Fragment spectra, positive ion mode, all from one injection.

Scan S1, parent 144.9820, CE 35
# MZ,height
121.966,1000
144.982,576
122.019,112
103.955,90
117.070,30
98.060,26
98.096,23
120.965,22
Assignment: Likely inorganic or metal-containing ion. Estimated probability 0.80.

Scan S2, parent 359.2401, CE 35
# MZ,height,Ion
359.241,1000,C17H36NaO6+ (precursor)
185.115,497,C8H18NaO3+
303.178,125,C13H28NaO6+ (C4H8 lost)
167.104,73,C8H16NaO2+
341.210,72,
131.085,23,C10H11+
201.164,20,C15H21+
267.211,20,
145.101,19,
Assignment: [M+Na]+ of C17H36O6; best candidate, uncertain: CCCCOCCOCCOCOCCOCCOCCCC. Estimated probability 0.60.
Possible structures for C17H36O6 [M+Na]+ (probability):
  CCCCOCCOCCOCOCCOCCOCCCC, p=0.60
  not listed, p=0.40

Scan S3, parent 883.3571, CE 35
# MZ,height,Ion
797.320,1000,
711.284,762,C32H48NaO16+
625.247,759,C28H42NaO14+
539.210,703,C24H36NaO12+
453.173,469,C20H30NaO10+
367.136,248,C16H24NaO8+
798.323,208,
712.287,140,
626.250,115,
281.099,110,C12H18NaO6+
Assignment: Tentative composition C40H60NaO20+. Estimated probability 0.65.
Possible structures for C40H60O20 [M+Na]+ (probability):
  CC1CC(=O)OC(C)CC(=O)OC(C)CC(=O)OC(C)CC(=O)OC(C)CC(=O)OC(C)CC(=O)OC(C)CC(=O)OC(C)CC(=O)OC(C)CC(=O)OC(C)CC(=O)O1 (in silico), p=0.14
  not listed, p=0.86

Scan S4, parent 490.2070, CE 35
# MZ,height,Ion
314.175,1000,C19H24NO3+
315.178,140,
471.260,75,
427.317,32,
472.306,27,
229.086,26,
414.269,25,
Assignment: Tentative composition C25H32NO9+. Estimated probability 0.66.

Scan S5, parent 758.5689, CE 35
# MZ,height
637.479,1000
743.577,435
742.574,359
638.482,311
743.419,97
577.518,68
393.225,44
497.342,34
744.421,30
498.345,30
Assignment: Tentative composition C42H81NO8P+.

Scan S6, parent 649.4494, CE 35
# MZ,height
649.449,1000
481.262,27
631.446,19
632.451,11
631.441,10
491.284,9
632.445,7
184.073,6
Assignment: Ion formula C32H66NaO11+; adduct and structure open. This ion alone may not settle the call.

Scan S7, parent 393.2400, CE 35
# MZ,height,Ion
155.010,1000,C3H8O5P+
314.175,159,
239.237,126,C16H31O+
333.279,123,
278.284,78,
184.073,71,
375.252,54,
294.315,50,
375.290,38,
334.282,36,
Assignment: Ion C19H38O6P+, likely [M+H]+ of C19H37O6P; structure open. Estimated probability 0.78.
Possible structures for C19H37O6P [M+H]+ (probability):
  CPA(16:0/0:0), CCCCCCCCCCCCCCCC(=O)OCC1COP(=O)(O)O1, p=0.43
  not listed, p=0.57

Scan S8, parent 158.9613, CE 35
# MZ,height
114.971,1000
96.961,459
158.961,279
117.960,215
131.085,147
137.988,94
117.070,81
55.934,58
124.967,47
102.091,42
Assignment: Likely inorganic or metal-containing ion. Estimated probability 0.80.

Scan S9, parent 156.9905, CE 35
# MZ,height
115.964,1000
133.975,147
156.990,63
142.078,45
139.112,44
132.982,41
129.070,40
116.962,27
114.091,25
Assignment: Likely inorganic or metal-containing ion. Estimated probability 0.80.

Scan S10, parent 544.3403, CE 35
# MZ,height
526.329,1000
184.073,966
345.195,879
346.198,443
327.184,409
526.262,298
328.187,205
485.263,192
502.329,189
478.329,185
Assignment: Tentatively the lipid LPC 20:4 (C28H50NO7P, [M+H]+).

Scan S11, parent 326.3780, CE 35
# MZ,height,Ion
326.378,1000,C22H48N+ (precursor)
186.221,400,C12H28N+
133.086,28,
184.206,20,C12H26N+
184.073,18,
308.125,13,
177.112,12,
Assignment: Tentatively Didecyl-dimethylammonium, CCCCCCCCCC[N+](C)(C)CCCCCCCCCC or a related isomer (C22H48N, [M]+). Estimated probability 0.56.
Possible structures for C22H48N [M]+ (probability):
  Didecyl-dimethylammonium, CCCCCCCCCC[N+](C)(C)CCCCCCCCCC, p=0.56
  not listed, p=0.44

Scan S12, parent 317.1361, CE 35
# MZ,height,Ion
169.120,1000,C8H18NaO2+
189.016,128,C8H6NaO4+
170.123,51,
201.055,30,
Assignment: Tentatively Mono(2-ethyl-5-hydroxyhexyl)phthalate, CCC(CCC(C)O)COC(=O)c1ccccc1C(=O)O or a related isomer (C16H22O5, [M+Na]+). Likely class: Benzene and substituted derivatives. Estimated probability 0.67.
Possible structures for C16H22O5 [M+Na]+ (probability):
  Mono(2-ethyl-5-hydroxyhexyl)phthalate, CCC(CCC(C)O)COC(=O)c1ccccc1C(=O)O, p=0.39
  2-[2-(2-hydroxyethyl)hexoxycarbonyl]benzoic acid, CCCCC(CCO)COC(=O)c1ccccc1C(=O)O, p=0.04
  not listed, p=0.57

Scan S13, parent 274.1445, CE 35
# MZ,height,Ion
189.054,1000,C11H9O3+ (C5H11N lost)
196.112,302,C14H14N+ (C2H6O3 lost)
152.107,139,C9H14NO+
227.179,102,
255.211,89,
86.096,85,C5H12N+
190.058,62,
255.174,61,
201.112,57,
263.138,57,
Assignment: Tentative composition C16H20NO3+. Estimated probability 0.69.

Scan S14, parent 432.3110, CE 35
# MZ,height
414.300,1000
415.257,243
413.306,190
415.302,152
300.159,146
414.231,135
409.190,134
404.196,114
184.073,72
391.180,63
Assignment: Ion formula C26H42NO4+; adduct and structure open. Much of the strong signal is not assigned to this ion.

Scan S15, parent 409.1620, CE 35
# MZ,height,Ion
289.104,1000,C14H18NaO5+
391.247,245,
391.286,115,
391.211,113,
351.214,100,
349.199,97,
349.035,92,
323.148,87,
379.151,86,C21H24NaO5+ (CH2O lost)
390.234,83,
Assignment: Tentative composition C22H26NaO6+. Estimated probability 0.57.

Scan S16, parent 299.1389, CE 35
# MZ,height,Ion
291.123,1000,
271.144,603,C16H19N2O2+ (CO lost)
284.115,173,C16H16N2O3+•
239.118,130,C15H15N2O+ (C2H4O2 lost)
240.126,115,C15H16N2O+•
282.113,105,C17H16NO3+ (NH3 lost)
257.129,94,C15H17N2O2+ (C2H2O lost)
281.247,88,
254.117,77,C16H16NO2+ (CH3NO lost)
255.149,76,C16H19N2O+ (CO2 lost)
Assignment: Tentative composition C17H19N2O3+. Estimated probability 0.70.

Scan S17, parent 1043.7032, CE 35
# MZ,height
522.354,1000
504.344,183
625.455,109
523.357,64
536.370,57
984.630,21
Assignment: Tentative composition C52H105N2O14P2+. Much of the strong signal is not assigned to this ion.

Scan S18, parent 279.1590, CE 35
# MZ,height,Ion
237.148,1000,C14H21O3+ (C2H2O lost)
279.159,78,C16H23O4+ (precursor)
238.152,70,
251.070,33,
121.101,29,
219.057,28,
201.046,25,
122.104,25,
261.221,22,
Assignment: Tentative composition C16H23O4+. Estimated probability 0.68.

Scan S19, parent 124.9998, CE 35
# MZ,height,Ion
98.984,1000,H4O4P+ (C2H2 lost)
125.000,76,C2H6O4P+ (precursor)
82.065,45,
107.086,32,
97.076,31,
Assignment: Ion C2H6O4P+, likely [M+H]+ of C2H5O4P; structure open. Estimated probability 0.88.

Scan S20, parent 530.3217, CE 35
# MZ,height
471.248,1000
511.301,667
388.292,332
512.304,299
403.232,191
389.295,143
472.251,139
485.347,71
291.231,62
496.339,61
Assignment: Tentative composition C25H50NNaO7P+.

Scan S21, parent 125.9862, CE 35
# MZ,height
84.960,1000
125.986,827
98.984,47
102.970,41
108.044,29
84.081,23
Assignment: Likely calcium adduct ion: CaC3H4NO2+. Estimated probability 0.89.

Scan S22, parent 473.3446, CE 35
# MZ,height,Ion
473.344,1000,C24H50NaO7+ (precursor)
305.156,253,C12H26NaO7+
456.341,19,
315.180,15,
411.228,11,
455.339,9,
441.321,9,
409.252,8,
437.341,6,
327.289,6,
Assignment: Ion C24H50NaO7+, likely [M+Na]+ of C24H50O7; structure open. Estimated probability 0.73.
Possible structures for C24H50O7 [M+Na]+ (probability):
  Hexaethylene glycol monododecyl ether, CCCCCCCCCCCCOCCOCCOCCOCCOCCOCCO, p=0.37
  CC(C)CC(C)CC(CC(C)C)OCCOCCOCCOCCOCCOCCO, p=0.06
  CCCCCCCCCCC(C)OCCOCCOCCOCCOCCOCCO (in silico), p=0.03
  not listed, p=0.54

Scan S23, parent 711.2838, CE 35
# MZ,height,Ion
625.247,1000,
453.173,775,C20H30NaO10+
539.211,764,C24H36NaO12+
367.137,510,C16H24NaO8+
281.100,241,C12H18NaO6+
626.250,151,
540.213,99,
454.176,82,
368.139,42,
Assignment: Tentative composition C32H48NaO16+. Estimated probability 0.58.

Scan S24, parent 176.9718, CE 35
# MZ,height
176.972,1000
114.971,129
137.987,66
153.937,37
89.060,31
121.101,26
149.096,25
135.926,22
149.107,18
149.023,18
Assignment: Tentative composition CH7O6P2+.

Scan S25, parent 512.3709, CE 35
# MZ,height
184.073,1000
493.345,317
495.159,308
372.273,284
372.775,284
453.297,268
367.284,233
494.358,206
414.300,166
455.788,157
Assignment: Tentative composition C25H55NO7P+.

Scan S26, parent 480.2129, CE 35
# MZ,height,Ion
299.139,1000,C17H19N2O3+
300.142,128,
287.139,79,C16H19N2O3+
461.190,26,
Assignment: Ion C26H30N3O6+, likely [M+H]+ of C26H29N3O6; structure open. Likely class: Tetrapyrroles and derivatives. Estimated probability 0.88.
Possible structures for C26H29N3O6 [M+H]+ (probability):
  C=CC1=C(C)C(=Cc2[nH]c(Cc3[nH]c(C=O)c(C)c3CCC(=O)O)c(CCC(=O)O)c2C)NC1=O, p=0.22
  C=CC1=C(C)C(=O)NC1=Cc1[nH]c(Cc2[nH]c(C=O)c(C)c2CCC(=O)O)c(CCC(=O)O)c1C, p=0.18
  not listed, p=0.60

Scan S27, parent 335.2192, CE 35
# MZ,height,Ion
251.125,1000,C12H20NaO4+ (C6H12 lost)
223.094,730,C10H16NaO4+
272.110,580,
317.210,479,
317.245,331,
247.205,227,C17H27O+ (CH5NaO3 lost)
225.109,201,C10H18NaO4+
331.135,191,
179.104,176,C9H16NaO2+
277.216,162,C18H29O2+ (H3NaO2 lost)
Assignment: Tentative composition C18H32NaO4+. Estimated probability 0.54.

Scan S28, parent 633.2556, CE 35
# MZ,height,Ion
299.138,1000,C17H19N2O3+
429.165,577,C22H25N2O7+
427.150,315,C22H23N2O7+
615.244,166,C33H35N4O8+ (H2O lost)
411.155,155,C22H23N2O6+
515.229,134,
300.142,90,
301.117,84,C16H17N2O4+
327.133,67,C18H19N2O4+
430.168,64,
Assignment: Tentative composition C33H37N4O9+. Estimated probability 0.63.

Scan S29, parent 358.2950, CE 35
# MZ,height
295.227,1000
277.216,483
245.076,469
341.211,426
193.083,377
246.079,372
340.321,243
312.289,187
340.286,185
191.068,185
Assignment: Tentative composition C20H40NO4+. Much of the strong signal is not assigned to this ion.

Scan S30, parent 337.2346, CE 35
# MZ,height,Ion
127.036,1000,C4H8NaO3+
129.052,267,C4H10NaO3+
319.224,93,C18H32NaO3+ (H2O lost)
279.193,41,C15H28NaO3+ (C3H6O lost)
319.243,36,
128.039,20,
Assignment: Ion C18H34NaO4+, likely [M+Na]+ of C18H34O4; structure open. Estimated probability 0.72.

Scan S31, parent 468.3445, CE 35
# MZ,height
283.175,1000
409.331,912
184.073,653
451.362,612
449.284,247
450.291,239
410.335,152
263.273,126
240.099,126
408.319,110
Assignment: Tentative composition C23H51NO6P+. Much of the strong signal is not assigned to this ion.

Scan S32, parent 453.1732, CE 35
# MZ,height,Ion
367.137,1000,C16H24NaO8+ (C4H6O2 lost)
281.100,968,C12H18NaO6+
195.063,119,C8H12NaO4+
368.139,92,
282.102,64,
Assignment: Tentative composition C20H30NaO10+. Estimated probability 0.56.
Possible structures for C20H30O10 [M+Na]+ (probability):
  CC1CC(=O)OC(C)CC(=O)OC(C)CC(=O)OC(C)CC(=O)OC(C)CC(=O)O1, p=0.29
  CCC1OC(=O)C(CC)OC(=O)C(CC)OC(=O)C(CC)OC(=O)C(CC)OC1=O, p=0.04
  not listed, p=0.67

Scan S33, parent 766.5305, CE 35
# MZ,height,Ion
749.503,1000,C39H73O13+ (NH3 lost)
750.507,190,
291.230,167,
335.256,85,
625.517,85,
623.362,82,C30H55O13+
705.478,58,C37H69O12+ (C2H7NO lost)
309.189,37,
247.204,36,
353.215,35,
Assignment: Ion C39H76NO13+, likely [M+NH4]+ of C39H72O13; structure open. Estimated probability 0.79.
Possible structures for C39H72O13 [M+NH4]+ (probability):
  CCCCCCCCCc1ccc(OCCOCCOCCOCCOCCOCCOCCOCCOCCOCCOCCOCCO)cc1, p=0.48
  CCCCC(CCCC)c1ccc(OCCOCCOCCOCCOCCOCCOCCOCCOCCOCCOCCOCCO)cc1, p=0.06
  CCCCCCC(C)(C)c1ccc(OCCOCCOCCOCCOCCOCCOCCOCCOCCOCCOCCOCCO)cc1, p=0.04
  not listed, p=0.42

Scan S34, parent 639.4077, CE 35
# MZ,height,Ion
639.407,1000,C33H60NaO10+ (precursor)
553.298,129,C27H46NaO10+ (C6H14 lost)
513.267,50,C24H42NaO10+
375.199,38,C16H32NaO8+
287.147,30,C12H24NaO6+
271.151,19,C12H24NaO5+
419.225,16,C18H36NaO9+
391.194,16,C16H32NaO9+
567.314,14,C28H48NaO10+ (C5H12 lost)
621.175,14,
Assignment: Tentative composition C33H60NaO10+. Estimated probability 0.67.
